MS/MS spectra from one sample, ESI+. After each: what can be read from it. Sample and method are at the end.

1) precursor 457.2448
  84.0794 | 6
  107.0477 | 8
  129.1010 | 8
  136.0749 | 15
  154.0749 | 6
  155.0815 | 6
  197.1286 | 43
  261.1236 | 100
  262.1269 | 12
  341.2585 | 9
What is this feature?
Main product ions: 341.2585 C22H33N2O+, 261.1236 C14H17N2O3+, 197.1286 C10H17N2O2+, 136.0749 C8H10NO+. Tentatively Mabetailiamide, CC(C)C1NC(=O)C2CCCN2C(=O)C(Cc2ccc(O)cc2)NC(=O)C2CCCN2C1=O or a related isomer (C24H32N4O5, [M+H]+). Likely class: Carboxylic acids and derivatives. (p = 0.53). Retention time: 89 s.
Structure candidates for C24H32N4O5 [M+H]+, most likely first: Mabetailiamide, CC(C)C1NC(=O)C2CCCN2C(=O)C(Cc2ccc(O)cc2)NC(=O)C2CCCN2C1=O, p=0.53 | none of these, p=0.47

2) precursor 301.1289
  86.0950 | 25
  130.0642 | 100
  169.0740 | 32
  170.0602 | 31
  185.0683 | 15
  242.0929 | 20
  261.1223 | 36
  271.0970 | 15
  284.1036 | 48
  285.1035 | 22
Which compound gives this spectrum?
Ion formula probably C15H17N4O3+. (p = 0.58). Retention time: 91 s.

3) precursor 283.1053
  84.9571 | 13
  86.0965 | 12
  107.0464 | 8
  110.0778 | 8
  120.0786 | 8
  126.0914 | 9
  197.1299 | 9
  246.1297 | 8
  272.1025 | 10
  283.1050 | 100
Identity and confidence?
Composition C14H16N2NaO3+; not identified further. Another ion of the same compound would help confirm this. Retention time: 92 s.

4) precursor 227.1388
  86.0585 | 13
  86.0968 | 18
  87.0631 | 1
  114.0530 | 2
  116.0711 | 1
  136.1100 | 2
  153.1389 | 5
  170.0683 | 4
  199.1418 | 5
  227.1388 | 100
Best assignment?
Mass differences fit C2H2O3 to 153.1389. Tentatively cyclo(L-Leu-L-4-Hyp), CC(C)CC1NC(=O)C2CC(O)CN2C1=O or a related isomer (C11H18N2O3, [M+H]+). Likely class: Carboxylic acids and derivatives. A better scan would help confirm this. (p = 0.61). Retention time: 96 s.
Structure candidates for C11H18N2O3 [M+H]+, most likely first: CCC(C)C1NC(=O)C2CC(O)CN2C1=O, p=0.07 | cyclo(L-Leu-L-4-Hyp), CC(C)CC1NC(=O)C2CC(O)CN2C1=O, p=0.06 | none of these, p=0.87

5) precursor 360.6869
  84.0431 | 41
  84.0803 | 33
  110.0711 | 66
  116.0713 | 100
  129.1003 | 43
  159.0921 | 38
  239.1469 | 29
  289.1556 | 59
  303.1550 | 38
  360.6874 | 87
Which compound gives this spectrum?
Small ions: 116.0713 C5H10NO2+, 84.0803 C5H10N+. Often a marker: 84.0803 (lysine or pipecolate immonium); isomers are possible. Formula: undetermined. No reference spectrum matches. Retention time: 99 s.

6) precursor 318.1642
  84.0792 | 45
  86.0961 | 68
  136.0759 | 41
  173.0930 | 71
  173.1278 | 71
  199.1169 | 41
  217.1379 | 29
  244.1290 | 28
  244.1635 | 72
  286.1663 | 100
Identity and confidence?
Mass differences fit C2H2O3 to 244.1635. Ion formula probably C13H24N3O6+. A better scan would help confirm this. Retention time: 101 s.

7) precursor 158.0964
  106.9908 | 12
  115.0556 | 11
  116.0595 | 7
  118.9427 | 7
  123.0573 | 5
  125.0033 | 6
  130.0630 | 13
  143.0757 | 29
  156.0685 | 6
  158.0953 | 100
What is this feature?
Likely formula C11H11N ([M+H]+, ion C11H12N+). Retention time: 101 s.

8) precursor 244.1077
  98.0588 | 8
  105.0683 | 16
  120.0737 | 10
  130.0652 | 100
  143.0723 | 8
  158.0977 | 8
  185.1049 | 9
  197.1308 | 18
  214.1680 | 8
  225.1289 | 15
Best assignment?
Peaks explained: 130.0652 C9H8N+, 105.0683 C8H9+. Likely formula C13H13N3O2 ([M+H]+, ion C13H14N3O2+). (p = 0.83). Retention time: 102 s.

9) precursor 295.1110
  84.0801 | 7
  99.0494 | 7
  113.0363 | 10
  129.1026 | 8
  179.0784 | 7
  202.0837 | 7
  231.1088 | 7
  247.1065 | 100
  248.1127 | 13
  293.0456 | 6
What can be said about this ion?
Mass differences fit CH4S to 247.1065. Ion formula probably C14H19N2O3S+. A better scan would help confirm this. (p = 0.72). Retention time: 102 s.
Structure candidates for C14H18N2O3S [M+H]+, most likely first: CSCCC1NC(=O)C(Cc2ccc(O)cc2)NC1=O, p=0.30 | none of these, p=0.70

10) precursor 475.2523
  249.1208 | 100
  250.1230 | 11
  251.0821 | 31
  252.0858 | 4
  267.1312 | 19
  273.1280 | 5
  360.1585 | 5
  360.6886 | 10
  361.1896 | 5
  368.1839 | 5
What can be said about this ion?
Composition C22H36N4NaO6+; not identified further. A better scan would help confirm this. (p = 0.93). Retention time: 107 s.

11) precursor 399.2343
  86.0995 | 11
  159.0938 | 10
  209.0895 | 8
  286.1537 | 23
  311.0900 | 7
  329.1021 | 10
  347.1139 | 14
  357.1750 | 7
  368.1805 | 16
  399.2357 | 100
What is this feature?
Ion formula probably C17H31N6O5+. A better scan would help confirm this. Retention time: 108 s.

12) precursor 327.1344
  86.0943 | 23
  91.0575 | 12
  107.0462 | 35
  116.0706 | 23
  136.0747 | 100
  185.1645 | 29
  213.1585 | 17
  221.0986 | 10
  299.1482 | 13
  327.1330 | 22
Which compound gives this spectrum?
Assigned ions: 136.0747 C8H10NO+, 116.0706 C5H10NO2+. Ion formula probably C18H19N2O4+. Retention time: 108 s.

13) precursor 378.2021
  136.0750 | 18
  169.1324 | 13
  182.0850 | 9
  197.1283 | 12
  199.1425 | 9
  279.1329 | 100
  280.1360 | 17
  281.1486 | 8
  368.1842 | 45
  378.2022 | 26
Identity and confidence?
Peaks explained: 279.1329 C14H19N2O4+, 197.1283 C10H17N2O2+, 169.1324 C9H17N2O+, 136.0750 C8H10NO+. Ion formula probably C19H28N3O5+. (p = 0.56). Retention time: 111 s.
Structure candidates for C19H27N3O5 [M+H]+, most likely first: Val-Tyr-Pro, CC(C)C(N)C(=O)NC(Cc1ccc(O)cc1)C(=O)N1CCCC1C(=O)O, p=0.19 | Val-Pro-Tyr, CC(C)C(N)C(=O)N1CCCC1C(=O)NC(Cc1ccc(O)cc1)C(=O)O, p=0.12 | none of these, p=0.69

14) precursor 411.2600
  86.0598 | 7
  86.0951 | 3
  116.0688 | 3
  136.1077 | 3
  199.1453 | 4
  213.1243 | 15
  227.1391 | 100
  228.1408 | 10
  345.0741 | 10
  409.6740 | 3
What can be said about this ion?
Peaks explained: 227.1391 C11H19N2O3+, 213.1243 C10H17N2O3+. Likely formula C20H34N4O5 ([M+H]+, ion C20H35N4O5+). (p = 0.84). Retention time: 112 s.

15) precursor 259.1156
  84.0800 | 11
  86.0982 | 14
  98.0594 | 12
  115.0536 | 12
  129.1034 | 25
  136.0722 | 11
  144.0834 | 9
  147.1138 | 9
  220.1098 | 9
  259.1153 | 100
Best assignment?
Small ions: 115.0536 C9H7+, 84.0800 C5H10N+. Often a marker: 84.0800 (lysine or pipecolate immonium); isomers are possible. Formula: undetermined. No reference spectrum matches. Retention time: 113 s.

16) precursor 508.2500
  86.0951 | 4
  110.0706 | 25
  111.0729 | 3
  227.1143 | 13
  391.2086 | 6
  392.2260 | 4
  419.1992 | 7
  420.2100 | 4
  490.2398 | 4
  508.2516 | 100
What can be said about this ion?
Mass differences fit H2O to 490.2398. Likely formula C22H33N7O7 ([M+H]+, ion C22H34N7O7+). A better scan would help confirm this. (p = 0.82). Retention time: 116 s.

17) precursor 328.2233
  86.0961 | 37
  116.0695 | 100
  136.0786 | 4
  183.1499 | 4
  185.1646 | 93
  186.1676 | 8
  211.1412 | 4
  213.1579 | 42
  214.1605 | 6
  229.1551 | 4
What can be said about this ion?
Fragment formulas: 229.1551 C11H21N2O3+, 213.1579 C11H21N2O2+, 185.1646 C10H21N2O+, 183.1499 C10H19N2O+, 116.0695 C5H10NO2+, 86.0961 C5H12N+. Tentatively Leu-Val-Pro, CC(C)CC(N)C(=O)NC(C(=O)N1CCCC1C(=O)O)C(C)C or a related isomer (C16H29N3O4, [M+H]+). Likely class: Carboxylic acids and derivatives. (p = 0.52). Retention time: 118 s.
Structure candidates for C16H29N3O4 [M+H]+, most likely first: Ile-Val-Pro, CCC(C)C(N)C(=O)NC(C(=O)N1CCCC1C(=O)O)C(C)C, p=0.10 | Val-Ile-Pro, CCC(C)C(NC(=O)C(N)C(C)C)C(=O)N1CCCC1C(=O)O, p=0.08 | Leu-Val-Pro, CC(C)CC(N)C(=O)NC(C(=O)N1CCCC1C(=O)O)C(C)C, p=0.06 | Val-Leu-Pro, CC(C)CC(NC(=O)C(N)C(C)C)C(=O)N1CCCC1C(=O)O, p=0.04 | none of these, p=0.72

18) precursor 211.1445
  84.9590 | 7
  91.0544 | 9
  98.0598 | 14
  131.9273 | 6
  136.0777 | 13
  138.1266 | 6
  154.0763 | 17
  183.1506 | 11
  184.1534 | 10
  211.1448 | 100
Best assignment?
Main product ions: 98.0598 C5H8NO+, 91.0544 C7H7+. Ion formula probably C11H19N2O2+. Retention time: 120 s.

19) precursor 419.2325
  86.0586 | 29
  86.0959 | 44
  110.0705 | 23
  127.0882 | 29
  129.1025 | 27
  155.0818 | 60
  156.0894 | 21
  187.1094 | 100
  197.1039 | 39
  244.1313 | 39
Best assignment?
Small ions: 129.1025 C6H13N2O+, 86.0959 C5H12N+, 86.0586 C4H8NO+. Often a marker: 86.0959 (leucine or isoleucine immonium); isomers are possible. Formula: undetermined. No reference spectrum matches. Retention time: 123 s.

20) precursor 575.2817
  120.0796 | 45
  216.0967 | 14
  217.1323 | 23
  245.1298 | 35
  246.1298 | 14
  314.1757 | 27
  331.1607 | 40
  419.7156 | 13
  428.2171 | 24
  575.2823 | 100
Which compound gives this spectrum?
Fragment formulas: 428.2171 C23H30N3O5+, 331.1607 C13H23N4O6+, 314.1757 C19H24NO3+. Likely NC(=O)CCC(NC(=O)C1CCCN1C(=O)C1CCCN1C(=O)C(N)Cc1ccccc1)C(=O)NC(CO)C(=O)O or a close isomer (C27H38N6O8, [M+H]+). Likely class: Polypeptides. (p = 0.71). Retention time: 123 s.
Structure candidates for C27H38N6O8 [M+H]+, most likely first: NC(=O)CCC(NC(=O)C1CCCN1C(=O)C1CCCN1C(=O)C(N)Cc1ccccc1)C(=O)NC(CO)C(=O)O, p=0.71 | none of these, p=0.29

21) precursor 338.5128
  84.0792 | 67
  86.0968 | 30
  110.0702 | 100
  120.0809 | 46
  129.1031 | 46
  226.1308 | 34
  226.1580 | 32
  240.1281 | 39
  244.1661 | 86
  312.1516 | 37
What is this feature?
Small ions: 86.0968 C5H12N+. Often a marker: 86.0968 (leucine or isoleucine immonium); isomers are possible. Formula: undetermined. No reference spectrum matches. Retention time: 125 s.

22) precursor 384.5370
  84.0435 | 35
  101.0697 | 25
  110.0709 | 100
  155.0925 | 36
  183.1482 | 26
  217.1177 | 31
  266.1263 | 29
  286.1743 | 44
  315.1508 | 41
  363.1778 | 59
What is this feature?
Small ions: 101.0697 C4H9N2O+. Formula: undetermined. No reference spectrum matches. Retention time: 127 s.

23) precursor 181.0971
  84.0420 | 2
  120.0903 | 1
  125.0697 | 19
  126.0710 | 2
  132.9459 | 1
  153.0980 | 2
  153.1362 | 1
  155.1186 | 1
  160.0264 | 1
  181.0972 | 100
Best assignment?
Composition C9H13N2O2+; not identified further. A better scan would help confirm this. (p = 0.95). Retention time: 129 s.

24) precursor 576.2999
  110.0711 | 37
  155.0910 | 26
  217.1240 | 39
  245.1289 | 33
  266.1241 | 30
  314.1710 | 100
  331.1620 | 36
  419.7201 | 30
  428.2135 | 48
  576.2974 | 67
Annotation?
Ion formula probably C28H42N5O8+. A better scan would help confirm this. (p = 0.51). Retention time: 130 s.

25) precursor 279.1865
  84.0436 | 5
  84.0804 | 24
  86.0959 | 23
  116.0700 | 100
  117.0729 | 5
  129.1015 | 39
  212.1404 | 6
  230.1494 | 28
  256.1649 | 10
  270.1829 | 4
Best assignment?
Ion formula probably C19H23N2+. A better scan would help confirm this. Some main peaks are unassigned, so the spectrum may be mixed. Retention time: 131 s.

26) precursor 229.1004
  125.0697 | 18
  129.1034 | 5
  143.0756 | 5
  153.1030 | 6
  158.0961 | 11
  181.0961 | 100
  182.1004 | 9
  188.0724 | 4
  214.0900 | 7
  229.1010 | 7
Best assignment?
Mass differences fit CH4S to 181.0961. Main product ions: 188.0724 C8H14NO2S+, 181.0961 C9H13N2O2+, 153.1030 C8H13N2O+, 125.0697 C6H9N2O+. Tentatively cyclo(methionylpropyl), CSCCC1NC(=O)C2CCCN2C1=O or a related isomer (C10H16N2O2S, [M+H]+). Likely class: Carboxylic acids and derivatives. (p = 0.62). Retention time: 131 s.
Structure candidates for C10H16N2O2S [M+H]+, most likely first: cyclo(methionylpropyl), CSCCC1NC(=O)C2CCCN2C1=O, p=0.62 | none of these, p=0.38

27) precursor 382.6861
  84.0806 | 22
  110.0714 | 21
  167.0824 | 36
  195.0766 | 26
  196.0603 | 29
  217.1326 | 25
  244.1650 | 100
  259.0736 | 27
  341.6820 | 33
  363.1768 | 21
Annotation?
Small ions: 84.0806 C5H10N+. Often a marker: 84.0806 (lysine or pipecolate immonium); isomers are possible. Formula: undetermined. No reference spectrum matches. Retention time: 132 s.

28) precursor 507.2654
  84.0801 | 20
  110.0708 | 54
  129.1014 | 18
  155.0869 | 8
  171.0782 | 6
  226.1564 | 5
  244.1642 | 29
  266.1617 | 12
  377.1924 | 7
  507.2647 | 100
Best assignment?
Small ions: 84.0801 C5H10N+. Often a marker: 84.0801 (lysine or pipecolate immonium); isomers are possible. Formula: undetermined. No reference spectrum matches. Retention time: 132 s.

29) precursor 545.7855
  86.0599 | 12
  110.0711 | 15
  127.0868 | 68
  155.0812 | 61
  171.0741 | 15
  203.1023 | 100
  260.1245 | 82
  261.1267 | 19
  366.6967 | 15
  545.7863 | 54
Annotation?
Small ions: 127.0868 C6H11N2O+, 86.0599 C4H8NO+. Formula: undetermined. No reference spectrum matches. Retention time: 132 s.

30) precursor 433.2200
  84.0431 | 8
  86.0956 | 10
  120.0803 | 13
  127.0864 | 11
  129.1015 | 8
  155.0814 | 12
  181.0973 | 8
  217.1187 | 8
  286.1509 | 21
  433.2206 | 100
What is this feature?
Likely formula C20H28N6O5 ([M+H]+, ion C20H29N6O5+). A better scan would help confirm this. (p = 0.89). Retention time: 133 s.
Structure candidates, most likely first: N=C(N)NCCCC(NC(=O)C1CCC(=O)N1)C(=O)NC(Cc1ccccc1)C(=O)O as [M+H]+ (in silico), p=0.11 | Glu-Arg-Phe, NC(N)=NCCCC(NC(=O)C(N)CCC(=O)O)C(=O)NC(Cc1ccccc1)C(=O)O as [M+H-H2O]+, p=0.03 | none of these, p=0.86

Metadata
Study organism: Homo sapiens
Mass spectrometer: maXis
Preparation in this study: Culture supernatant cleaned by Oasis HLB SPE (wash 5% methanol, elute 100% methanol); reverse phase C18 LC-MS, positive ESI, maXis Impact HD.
Strain: Gardnerella vaginalis JCP7275
Material: culture supernatant
Setting: anaerobic
Medium: brain heart infusion broth
Extract: SPE, 100% methanol elution
Method: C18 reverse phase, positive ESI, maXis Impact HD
Study: HMP cultures full set
Accession: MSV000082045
